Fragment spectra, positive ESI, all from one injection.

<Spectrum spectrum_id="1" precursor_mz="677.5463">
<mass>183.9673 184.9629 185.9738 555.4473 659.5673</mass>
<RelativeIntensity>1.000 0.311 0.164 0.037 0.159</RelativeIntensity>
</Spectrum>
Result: Reads as inorganic or metal-containing ion. This scan alone may not settle the call. Confidence 0.78. Observed at 44.8 min.

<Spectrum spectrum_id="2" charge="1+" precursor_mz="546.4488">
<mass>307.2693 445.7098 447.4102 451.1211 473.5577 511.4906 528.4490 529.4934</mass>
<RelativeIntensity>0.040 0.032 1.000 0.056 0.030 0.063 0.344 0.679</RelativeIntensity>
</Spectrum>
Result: Ion formula probably C34H60NO4+. This scan alone may not settle the call. Observed at 45.1 min.

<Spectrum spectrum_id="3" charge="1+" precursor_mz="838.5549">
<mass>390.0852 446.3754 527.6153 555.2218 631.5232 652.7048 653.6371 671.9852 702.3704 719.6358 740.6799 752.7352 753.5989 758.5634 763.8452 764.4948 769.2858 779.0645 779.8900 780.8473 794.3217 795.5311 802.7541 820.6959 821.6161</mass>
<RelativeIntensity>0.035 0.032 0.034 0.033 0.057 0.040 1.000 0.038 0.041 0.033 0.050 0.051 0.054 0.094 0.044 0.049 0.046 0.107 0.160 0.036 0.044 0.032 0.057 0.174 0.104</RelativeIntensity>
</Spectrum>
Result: Ion formula probably C46H81NO10P+. Much of the strong signal is not assigned to this ion. Observed at 43.8 min.

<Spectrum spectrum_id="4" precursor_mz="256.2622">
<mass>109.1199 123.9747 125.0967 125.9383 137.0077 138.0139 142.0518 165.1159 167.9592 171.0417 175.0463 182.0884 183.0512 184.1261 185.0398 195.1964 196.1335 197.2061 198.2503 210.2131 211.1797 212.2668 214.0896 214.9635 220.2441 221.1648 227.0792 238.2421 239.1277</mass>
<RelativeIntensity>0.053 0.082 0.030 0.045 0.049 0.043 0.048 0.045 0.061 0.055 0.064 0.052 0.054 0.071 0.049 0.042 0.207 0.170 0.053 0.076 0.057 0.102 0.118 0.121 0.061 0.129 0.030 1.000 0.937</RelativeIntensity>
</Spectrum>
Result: Ion formula probably C16H34NO+. Much of the strong signal is not assigned to this ion. Observed at 43.4 min.

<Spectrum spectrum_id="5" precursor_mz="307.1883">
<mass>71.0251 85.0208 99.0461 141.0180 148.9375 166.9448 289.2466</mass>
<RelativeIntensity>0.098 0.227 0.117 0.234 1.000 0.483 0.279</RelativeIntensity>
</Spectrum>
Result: Ion formula probably C18H27O4+. This ion alone may not settle the call. Much of the strong signal is not assigned to this ion. Observed at 45.4 min.

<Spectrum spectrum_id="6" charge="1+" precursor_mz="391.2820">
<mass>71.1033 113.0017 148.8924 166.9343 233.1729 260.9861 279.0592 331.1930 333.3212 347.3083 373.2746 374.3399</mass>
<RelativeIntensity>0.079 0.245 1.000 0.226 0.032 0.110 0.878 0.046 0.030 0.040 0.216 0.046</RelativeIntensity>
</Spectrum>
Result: Ion formula probably C24H39O4+. Much of the strong signal is not assigned to this ion. Observed at 43.8 min.

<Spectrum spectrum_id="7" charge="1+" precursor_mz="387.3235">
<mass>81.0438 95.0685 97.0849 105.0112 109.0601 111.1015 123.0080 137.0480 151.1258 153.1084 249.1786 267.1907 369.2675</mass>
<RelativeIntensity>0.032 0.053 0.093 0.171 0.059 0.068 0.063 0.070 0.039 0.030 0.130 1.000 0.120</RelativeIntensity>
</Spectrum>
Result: Ion formula C26H43O2+; adduct and structure open. This scan alone may not settle the call. Much of the strong signal is not assigned to this ion. Observed at 44.5 min.

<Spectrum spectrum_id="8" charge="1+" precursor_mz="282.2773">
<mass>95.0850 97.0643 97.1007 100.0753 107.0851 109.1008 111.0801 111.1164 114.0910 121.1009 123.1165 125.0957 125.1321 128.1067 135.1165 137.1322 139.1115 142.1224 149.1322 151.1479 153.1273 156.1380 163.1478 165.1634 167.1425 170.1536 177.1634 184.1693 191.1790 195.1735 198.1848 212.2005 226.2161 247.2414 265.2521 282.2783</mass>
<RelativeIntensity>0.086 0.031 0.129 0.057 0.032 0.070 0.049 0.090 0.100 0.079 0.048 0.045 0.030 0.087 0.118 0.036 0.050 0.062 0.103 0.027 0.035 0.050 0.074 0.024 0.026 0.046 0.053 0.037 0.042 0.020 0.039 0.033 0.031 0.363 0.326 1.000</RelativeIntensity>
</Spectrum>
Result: A weak lead: FA 18:1 amide, C18H35NO, [M+H]+. Confidence 0.61. Observed at 44.2 min.
Annotated peaks: 95.0850 C7H11+ | 97.0643 C6H9O+ | 97.1007 C7H13+ | 100.0753 C5H10NO+ | 107.0851 C8H11+ | 109.1008 C8H13+ | 111.0801 C7H11O+ | 111.1164 C8H15+ | 114.0910 C6H12NO+ | 121.1009 C9H13+ | 123.1165 C9H15+ | 125.0957 C8H13O+ | 125.1321 C9H17+ | 128.1067 C7H14NO+ | 135.1165 C10H15+ | 137.1322 C10H17+ | 139.1115 C9H15O+ | 142.1224 C8H16NO+ | 149.1322 C11H17+ | 151.1479 C11H19+ | 153.1273 C10H17O+ | 156.1380 C9H18NO+ | 165.1634 C12H21+ | 167.1425 C11H19O+ | 170.1536 C10H20NO+ | 184.1693 C11H22NO+ loss of C7H14 | 195.1735 C13H23O+ loss of C5H13N | 198.1848 C12H24NO+ loss of C6H12 | 212.2005 C13H26NO+ loss of C5H10 | 226.2161 C14H28NO+ loss of C4H8 | 247.2414 C18H31+ loss of H2O + NH3 | 265.2521 C18H33O+ loss of NH3 | 282.2783 precursor

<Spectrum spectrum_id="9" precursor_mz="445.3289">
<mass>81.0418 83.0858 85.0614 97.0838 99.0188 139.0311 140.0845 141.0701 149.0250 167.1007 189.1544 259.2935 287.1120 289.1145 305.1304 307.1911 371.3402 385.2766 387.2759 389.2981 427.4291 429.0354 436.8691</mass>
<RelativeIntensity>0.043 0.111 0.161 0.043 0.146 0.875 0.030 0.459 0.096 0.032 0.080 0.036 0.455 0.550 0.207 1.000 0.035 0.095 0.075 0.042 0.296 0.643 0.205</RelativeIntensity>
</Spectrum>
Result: Ion formula probably C28H45O4+. This scan alone may not settle the call. Much of the strong signal is not assigned to this ion. Observed at 44.0 min.

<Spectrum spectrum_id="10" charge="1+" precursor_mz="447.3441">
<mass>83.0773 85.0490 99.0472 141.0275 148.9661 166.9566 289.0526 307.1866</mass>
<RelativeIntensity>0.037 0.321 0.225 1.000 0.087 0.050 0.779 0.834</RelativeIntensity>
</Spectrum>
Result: Ion formula probably C28H47O4+. Much of the strong signal is not assigned to this ion. Observed at 45.5 min.

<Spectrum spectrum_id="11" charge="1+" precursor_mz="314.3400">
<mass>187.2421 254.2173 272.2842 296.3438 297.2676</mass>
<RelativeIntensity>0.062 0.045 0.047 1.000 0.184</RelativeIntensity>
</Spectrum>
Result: Ion formula probably C20H44NO+. This scan alone may not settle the call. Observed at 43.7 min.

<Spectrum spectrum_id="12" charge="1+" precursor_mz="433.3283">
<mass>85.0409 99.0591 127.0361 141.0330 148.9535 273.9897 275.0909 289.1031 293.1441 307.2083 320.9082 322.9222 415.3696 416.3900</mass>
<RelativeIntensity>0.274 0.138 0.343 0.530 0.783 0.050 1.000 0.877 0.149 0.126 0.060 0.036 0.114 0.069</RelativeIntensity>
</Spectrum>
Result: Ion formula probably C27H45O4+. Much of the strong signal is not assigned to this ion. Observed at 45.4 min.

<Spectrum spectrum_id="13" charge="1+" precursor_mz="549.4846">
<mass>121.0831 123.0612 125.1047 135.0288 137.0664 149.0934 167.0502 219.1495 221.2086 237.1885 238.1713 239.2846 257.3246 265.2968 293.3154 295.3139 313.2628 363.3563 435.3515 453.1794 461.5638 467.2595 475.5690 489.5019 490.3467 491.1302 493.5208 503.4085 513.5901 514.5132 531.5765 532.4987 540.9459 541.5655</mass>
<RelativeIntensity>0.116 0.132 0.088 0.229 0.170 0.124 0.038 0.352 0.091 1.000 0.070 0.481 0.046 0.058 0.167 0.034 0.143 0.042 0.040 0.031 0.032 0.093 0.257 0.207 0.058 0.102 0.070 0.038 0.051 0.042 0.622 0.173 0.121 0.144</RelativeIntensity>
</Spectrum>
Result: Ion formula C35H65O4+; adduct and structure open. This scan alone may not settle the call. Observed at 43.8 min.

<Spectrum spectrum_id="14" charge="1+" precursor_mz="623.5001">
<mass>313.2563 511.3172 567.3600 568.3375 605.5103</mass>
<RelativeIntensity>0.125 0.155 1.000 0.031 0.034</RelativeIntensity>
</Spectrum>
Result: Ion formula C41H67O4+; adduct and structure open. This scan alone may not settle the call. Much of the strong signal is not assigned to this ion. Observed at 43.5 min.

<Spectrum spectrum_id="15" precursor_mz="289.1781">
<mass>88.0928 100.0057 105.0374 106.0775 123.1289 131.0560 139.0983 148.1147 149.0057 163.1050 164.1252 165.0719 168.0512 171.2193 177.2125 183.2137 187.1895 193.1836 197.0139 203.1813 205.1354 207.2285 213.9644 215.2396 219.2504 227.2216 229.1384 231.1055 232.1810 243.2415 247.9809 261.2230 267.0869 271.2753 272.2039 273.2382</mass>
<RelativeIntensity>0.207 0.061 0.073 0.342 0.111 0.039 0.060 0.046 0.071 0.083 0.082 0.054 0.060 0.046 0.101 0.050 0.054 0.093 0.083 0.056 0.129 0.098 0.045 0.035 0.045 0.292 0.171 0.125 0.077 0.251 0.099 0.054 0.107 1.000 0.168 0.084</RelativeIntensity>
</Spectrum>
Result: Ion formula probably C18H25O3+. Much of the strong signal is not assigned to this ion. Observed at 45.5 min.

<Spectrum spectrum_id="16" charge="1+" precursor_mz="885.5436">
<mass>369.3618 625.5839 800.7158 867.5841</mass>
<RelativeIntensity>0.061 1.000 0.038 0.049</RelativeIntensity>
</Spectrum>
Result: Likely formula C47H81O13P ([M+H]+, ion C47H82O13P+). Class: Glycerophospholipids. This scan alone may not settle the call. Confidence 0.92. Observed at 45.7 min.

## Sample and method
Organism: Homo sapiens
Acquired on: LTQ Orbitrap Velos
Run details: method: lipidomics, positive mode; material: Calu-3 2B4 cells; time: 0 hours; treatment: MERS-CoV delta35 mutant infection
Data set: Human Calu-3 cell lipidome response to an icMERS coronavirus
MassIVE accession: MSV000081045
